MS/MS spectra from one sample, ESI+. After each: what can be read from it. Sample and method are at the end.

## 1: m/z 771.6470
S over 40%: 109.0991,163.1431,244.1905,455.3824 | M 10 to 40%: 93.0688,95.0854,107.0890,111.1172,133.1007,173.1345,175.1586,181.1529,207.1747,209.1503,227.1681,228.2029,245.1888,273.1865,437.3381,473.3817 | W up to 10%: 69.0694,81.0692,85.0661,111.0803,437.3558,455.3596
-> Best ion formula, uncertain: C49H87O6+. Some main peaks are unassigned, so the spectrum may be mixed. RT 540 s.

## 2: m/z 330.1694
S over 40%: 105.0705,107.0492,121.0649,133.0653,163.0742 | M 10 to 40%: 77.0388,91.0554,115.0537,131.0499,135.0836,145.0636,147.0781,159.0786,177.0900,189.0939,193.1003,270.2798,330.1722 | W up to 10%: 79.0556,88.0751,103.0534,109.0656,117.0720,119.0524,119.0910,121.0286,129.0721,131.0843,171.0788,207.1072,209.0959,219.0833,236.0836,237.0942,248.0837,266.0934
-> [M+NH4]+ of C19H20O4; a weak lead is c1cc(OCC2CO2)ccc1Cc1ccc(OCC2CO2)cc1 or something close to it. Likely class: Benzene and substituted derivatives. Confidence 0.56. RT 541 s.
Possible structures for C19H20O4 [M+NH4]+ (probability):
c1cc(OCC2CO2)ccc1Cc1ccc(OCC2CO2)cc1 30%
c1ccc(OCC2CO2)c(Cc2ccccc2OCC2CO2)c1 12%
c1ccc(OCC2CO2)c(Cc2ccc(OCC3CO3)cc2)c1 7%
not listed 51%
Peaks:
330.1722: C19H24NO4+ (precursor)
209.0959: C15H13O+
193.1003: C15H13+
177.0900: C11H13O2+
133.0653: C9H9O+
131.0499: C9H7O+
121.0649: C8H9O+
121.0286: C7H5O2+
115.0537: C9H7+
109.0656: C7H9O+
107.0492: C7H7O+
105.0705: C8H9+
103.0534: C8H7+
91.0554: C7H7+
79.0556: C6H7+
77.0388: C6H5+

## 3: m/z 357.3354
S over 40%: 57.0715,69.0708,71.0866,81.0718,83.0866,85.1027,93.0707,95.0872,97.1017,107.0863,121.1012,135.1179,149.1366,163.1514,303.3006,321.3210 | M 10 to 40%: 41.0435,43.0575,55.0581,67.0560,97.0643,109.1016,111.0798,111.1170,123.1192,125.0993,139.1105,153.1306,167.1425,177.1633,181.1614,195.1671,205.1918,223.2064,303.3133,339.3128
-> The ion is C22H45O3+. A better scan would help confirm this. RT 542 s.

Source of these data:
Source given for the study: unidentified soil organisms
Acquired on: TripleTOF 5600
This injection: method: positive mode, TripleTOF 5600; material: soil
Dataset: Nitrogen deposition soil samples
Repository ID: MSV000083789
